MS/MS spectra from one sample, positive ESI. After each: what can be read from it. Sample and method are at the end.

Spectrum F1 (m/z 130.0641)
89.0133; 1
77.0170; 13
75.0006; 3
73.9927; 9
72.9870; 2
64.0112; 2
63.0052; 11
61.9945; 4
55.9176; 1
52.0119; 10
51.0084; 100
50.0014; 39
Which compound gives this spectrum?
Composition C9H8N+; not identified further. This scan alone may not settle the call. Some main peaks are unassigned, so the spectrum may be mixed. Elutes at 72 s.

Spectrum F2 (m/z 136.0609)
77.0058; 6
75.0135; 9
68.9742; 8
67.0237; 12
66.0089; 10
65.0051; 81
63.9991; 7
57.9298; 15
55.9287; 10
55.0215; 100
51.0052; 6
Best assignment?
Tentative composition C5H6N5+. This scan alone may not settle the call. Some main peaks are unassigned, so the spectrum may be mixed. Elutes at 66 s.

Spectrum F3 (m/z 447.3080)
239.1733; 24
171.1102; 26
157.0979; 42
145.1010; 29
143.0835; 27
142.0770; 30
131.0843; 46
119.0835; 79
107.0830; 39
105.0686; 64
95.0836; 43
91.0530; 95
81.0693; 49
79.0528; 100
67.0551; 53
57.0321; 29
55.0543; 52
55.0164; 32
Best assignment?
Likely formula C27H42O5 ([M+H]+, ion C27H43O5+). Estimated probability 0.86. Elutes at 105 s.
Peak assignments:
  m/z 55.0164 C3H3O+
  m/z 55.0543 C4H7+
  m/z 57.0321 C3H5O+
  m/z 67.0551 C5H7+
  m/z 79.0528 C6H7+
  m/z 81.0693 C6H9+
  m/z 91.0530 C7H7+
  m/z 95.0836 C7H11+
  m/z 105.0686 C8H9+
  m/z 119.0835 C9H11+
  m/z 131.0843 C10H11+
  m/z 143.0835 C11H11+
  m/z 145.1010 C11H13+

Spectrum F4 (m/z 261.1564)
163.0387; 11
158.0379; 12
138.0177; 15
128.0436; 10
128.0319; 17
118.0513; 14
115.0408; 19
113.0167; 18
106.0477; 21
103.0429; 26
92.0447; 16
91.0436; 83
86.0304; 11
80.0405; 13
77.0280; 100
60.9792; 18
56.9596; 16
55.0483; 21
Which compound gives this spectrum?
Tentative composition C15H21N2O2+. This scan alone may not settle the call. Some main peaks are unassigned, so the spectrum may be mixed. Elutes at 88 s.

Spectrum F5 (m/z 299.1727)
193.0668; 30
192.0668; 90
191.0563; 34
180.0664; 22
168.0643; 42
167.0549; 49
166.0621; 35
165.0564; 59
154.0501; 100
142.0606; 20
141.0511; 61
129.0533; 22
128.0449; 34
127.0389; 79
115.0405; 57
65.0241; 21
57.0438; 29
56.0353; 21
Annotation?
By mass alone: 57.0438 C2H5N2+. Elutes at 71 s.

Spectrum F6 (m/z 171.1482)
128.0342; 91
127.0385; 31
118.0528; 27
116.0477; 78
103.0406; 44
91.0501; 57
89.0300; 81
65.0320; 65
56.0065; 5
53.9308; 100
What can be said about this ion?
Tentative composition C9H19N2O+. This scan alone may not settle the call. Some main peaks are unassigned, so the spectrum may be mixed. Elutes at 93 s.

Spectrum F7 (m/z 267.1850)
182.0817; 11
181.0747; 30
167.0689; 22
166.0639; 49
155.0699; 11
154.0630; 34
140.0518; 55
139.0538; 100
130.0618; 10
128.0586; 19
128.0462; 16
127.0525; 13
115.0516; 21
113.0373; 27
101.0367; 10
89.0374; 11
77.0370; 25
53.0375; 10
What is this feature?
Reads as calcium adduct ion (CaC14H29NO+). Estimated probability 0.55. Elutes at 101 s.

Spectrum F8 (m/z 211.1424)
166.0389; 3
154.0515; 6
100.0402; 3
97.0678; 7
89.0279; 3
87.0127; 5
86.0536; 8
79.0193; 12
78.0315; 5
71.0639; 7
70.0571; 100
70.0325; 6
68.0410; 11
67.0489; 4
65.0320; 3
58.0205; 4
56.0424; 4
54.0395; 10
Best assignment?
Tentative composition C11H19N2O2+. This scan alone may not settle the call. Some main peaks are unassigned, so the spectrum may be mixed. Elutes at 68 s.

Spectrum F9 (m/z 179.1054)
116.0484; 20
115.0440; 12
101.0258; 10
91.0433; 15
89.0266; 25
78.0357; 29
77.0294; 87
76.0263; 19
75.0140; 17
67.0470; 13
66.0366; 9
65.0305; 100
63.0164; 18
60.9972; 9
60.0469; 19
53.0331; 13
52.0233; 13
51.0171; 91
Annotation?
Composition C11H15O2+; not identified further. This scan alone may not settle the call. Some main peaks are unassigned, so the spectrum may be mixed. Elutes at 81 s.

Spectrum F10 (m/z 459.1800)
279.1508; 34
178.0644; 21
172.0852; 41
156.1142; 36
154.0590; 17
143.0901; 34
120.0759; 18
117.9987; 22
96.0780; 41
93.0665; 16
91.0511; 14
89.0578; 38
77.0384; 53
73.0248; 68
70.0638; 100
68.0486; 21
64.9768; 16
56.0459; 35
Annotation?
By mass alone: 89.0578 C4H9O2+, 77.0384 C6H5+, 70.0638 C4H8N+. Often a marker: 89.0578 (polyethylene glycol unit), 70.0638 (proline immonium); isomers are possible. Elutes at 83 s.

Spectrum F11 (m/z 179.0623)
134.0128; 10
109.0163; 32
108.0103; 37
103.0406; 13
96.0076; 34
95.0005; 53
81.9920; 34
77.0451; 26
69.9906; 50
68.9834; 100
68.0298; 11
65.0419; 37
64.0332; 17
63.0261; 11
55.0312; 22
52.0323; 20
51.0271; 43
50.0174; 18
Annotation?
Tentative composition C9H11N2S+. This scan alone may not settle the call. Some main peaks are unassigned, so the spectrum may be mixed. Elutes at 73 s.

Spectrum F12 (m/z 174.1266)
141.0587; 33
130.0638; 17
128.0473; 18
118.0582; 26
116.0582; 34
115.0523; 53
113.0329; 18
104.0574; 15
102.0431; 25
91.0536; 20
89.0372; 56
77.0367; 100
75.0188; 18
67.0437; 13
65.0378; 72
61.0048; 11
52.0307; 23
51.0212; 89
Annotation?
Tentatively 2,2,4-Trimethyl-1,2-dihydroquinoline, CC1=CC(C)(C)Nc2ccccc21 (C12H15N, [M+H]+). Estimated probability 0.53. Elutes at 79 s.
Peak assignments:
  m/z 51.0212 C4H3+
  m/z 65.0378 C5H5+
  m/z 77.0367 C6H5+
  m/z 89.0372 C7H5+
  m/z 91.0536 C7H7+
  m/z 115.0523 C9H7+
  m/z 130.0638 C9H8N+
Candidates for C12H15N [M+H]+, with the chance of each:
  53% 2,2,4-Trimethyl-1,2-dihydroquinoline, CC1=CC(C)(C)Nc2ccccc21
  47% none of these

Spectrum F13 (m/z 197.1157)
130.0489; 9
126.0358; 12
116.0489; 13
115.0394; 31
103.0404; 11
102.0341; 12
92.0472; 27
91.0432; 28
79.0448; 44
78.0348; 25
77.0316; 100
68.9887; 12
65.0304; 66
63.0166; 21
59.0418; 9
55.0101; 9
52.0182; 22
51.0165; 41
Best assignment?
Composition C11H17O3+; not identified further. This scan alone may not settle the call. Some main peaks are unassigned, so the spectrum may be mixed. Elutes at 81 s.

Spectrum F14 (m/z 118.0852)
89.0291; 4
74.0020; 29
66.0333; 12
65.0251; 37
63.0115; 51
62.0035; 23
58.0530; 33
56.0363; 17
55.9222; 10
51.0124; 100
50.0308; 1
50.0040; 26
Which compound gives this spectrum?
Tentative composition C5H12NO2+. Some main peaks are unassigned, so the spectrum may be mixed. Elutes at 89 s.

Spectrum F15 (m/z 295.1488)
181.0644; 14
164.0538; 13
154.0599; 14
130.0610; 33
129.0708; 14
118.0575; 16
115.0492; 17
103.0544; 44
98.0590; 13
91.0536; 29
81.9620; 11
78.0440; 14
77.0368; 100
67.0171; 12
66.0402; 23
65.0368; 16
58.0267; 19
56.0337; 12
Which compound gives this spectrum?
By mass alone: 103.0544 C8H7+. Elutes at 90 s.

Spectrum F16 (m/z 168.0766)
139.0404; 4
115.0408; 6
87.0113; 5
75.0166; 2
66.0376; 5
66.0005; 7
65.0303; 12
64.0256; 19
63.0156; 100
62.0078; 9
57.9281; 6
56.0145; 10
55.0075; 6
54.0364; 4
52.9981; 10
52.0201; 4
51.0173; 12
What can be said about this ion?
Tentative composition C7H10N3O2+. This scan alone may not settle the call. Some main peaks are unassigned, so the spectrum may be mixed. Elutes at 94 s.

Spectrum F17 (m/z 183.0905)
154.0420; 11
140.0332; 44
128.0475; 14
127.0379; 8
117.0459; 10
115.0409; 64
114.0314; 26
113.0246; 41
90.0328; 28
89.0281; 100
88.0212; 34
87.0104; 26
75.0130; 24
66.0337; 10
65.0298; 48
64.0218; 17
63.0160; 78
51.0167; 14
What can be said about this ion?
Tentative composition C12H11N2+. This scan alone may not settle the call. Some main peaks are unassigned, so the spectrum may be mixed. Elutes at 66 s.

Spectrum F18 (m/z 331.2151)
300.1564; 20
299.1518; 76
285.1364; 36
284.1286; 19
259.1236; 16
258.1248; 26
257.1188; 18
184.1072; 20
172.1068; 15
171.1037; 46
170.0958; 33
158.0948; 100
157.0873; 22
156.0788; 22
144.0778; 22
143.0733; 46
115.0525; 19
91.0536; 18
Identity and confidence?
Tentatively CN1C(=CC2=[N+](C)c3ccccc3C2(C)C)C(C)(C)c2ccccc21 (C23H27N2, [M]+). Estimated probability 0.59. Elutes at 103 s.
Peak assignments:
  m/z 91.0536 C7H7+
  m/z 115.0525 C9H7+
  m/z 156.0788 C11H10N+
  m/z 158.0948 C11H12N+
  m/z 170.0958 C12H12N+
  m/z 258.1248 C19H16N+
  m/z 259.1236 C18H15N2+
Candidates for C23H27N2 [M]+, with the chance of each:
  59% CN1C(=CC2=[N+](C)c3ccccc3C2(C)C)C(C)(C)c2ccccc21
  41% none of these

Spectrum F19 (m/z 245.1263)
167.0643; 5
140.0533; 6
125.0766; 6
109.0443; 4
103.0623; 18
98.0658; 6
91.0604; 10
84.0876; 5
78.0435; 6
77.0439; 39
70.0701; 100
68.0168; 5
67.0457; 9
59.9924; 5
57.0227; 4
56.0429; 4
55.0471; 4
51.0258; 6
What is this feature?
Likely formula C14H16N2O2 ([M+H]+, ion C14H17N2O2+). Some main peaks are unassigned, so the spectrum may be mixed. Elutes at 75 s.

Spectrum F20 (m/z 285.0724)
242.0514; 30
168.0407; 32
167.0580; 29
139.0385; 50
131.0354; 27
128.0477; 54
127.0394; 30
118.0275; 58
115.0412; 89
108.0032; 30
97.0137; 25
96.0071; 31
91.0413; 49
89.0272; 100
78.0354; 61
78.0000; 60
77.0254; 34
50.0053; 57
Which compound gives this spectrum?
Tentative composition C16H13O5+. This scan alone may not settle the call. Some main peaks are unassigned, so the spectrum may be mixed. Elutes at 88 s.

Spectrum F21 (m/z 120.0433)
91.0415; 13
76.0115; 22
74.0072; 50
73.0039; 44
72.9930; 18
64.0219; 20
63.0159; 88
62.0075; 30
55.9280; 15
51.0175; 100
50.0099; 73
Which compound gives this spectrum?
Composition C7H6NO+; not identified further. This scan alone may not settle the call. Some main peaks are unassigned, so the spectrum may be mixed. Elutes at 80 s.

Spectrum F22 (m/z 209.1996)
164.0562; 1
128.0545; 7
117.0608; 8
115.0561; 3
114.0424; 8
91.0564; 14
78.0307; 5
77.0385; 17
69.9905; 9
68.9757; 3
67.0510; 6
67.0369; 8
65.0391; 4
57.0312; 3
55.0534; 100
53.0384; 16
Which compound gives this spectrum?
Composition C13H25N2+; not identified further. This scan alone may not settle the call. Estimated probability 0.97. Elutes at 90 s.
Peak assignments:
  m/z 53.0384 C4H5+
  m/z 55.0534 C4H7+
  m/z 77.0385 C6H5+

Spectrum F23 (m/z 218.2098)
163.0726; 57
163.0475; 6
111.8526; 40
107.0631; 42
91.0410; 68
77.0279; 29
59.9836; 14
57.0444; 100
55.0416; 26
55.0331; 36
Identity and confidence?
Tentative composition C12H28NO2+. This scan alone may not settle the call. Some main peaks are unassigned, so the spectrum may be mixed. Elutes at 80 s.

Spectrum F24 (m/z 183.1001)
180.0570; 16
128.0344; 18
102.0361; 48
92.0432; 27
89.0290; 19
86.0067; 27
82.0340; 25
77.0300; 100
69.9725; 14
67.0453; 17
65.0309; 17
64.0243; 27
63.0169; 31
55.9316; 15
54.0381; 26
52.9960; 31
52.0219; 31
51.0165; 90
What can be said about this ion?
Tentative composition C10H15O3+. This scan alone may not settle the call. Some main peaks are unassigned, so the spectrum may be mixed. Elutes at 95 s.

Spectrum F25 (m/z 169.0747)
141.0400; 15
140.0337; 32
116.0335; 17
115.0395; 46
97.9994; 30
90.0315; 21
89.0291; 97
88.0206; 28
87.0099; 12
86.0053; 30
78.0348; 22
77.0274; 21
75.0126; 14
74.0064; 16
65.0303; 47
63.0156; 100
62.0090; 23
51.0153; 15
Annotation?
Composition C11H9N2+; not identified further. This scan alone may not settle the call. Some main peaks are unassigned, so the spectrum may be mixed. Elutes at 63 s.

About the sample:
Organism: Antarctic bacteria
MS platform: Agilent QTOF
Run details: treatment: lipopolysaccharide (LPS); medium: CGA
Dataset: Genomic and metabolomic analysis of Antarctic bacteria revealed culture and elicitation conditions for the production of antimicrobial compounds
Tags: Metabolome, Antarctic, Bacteria
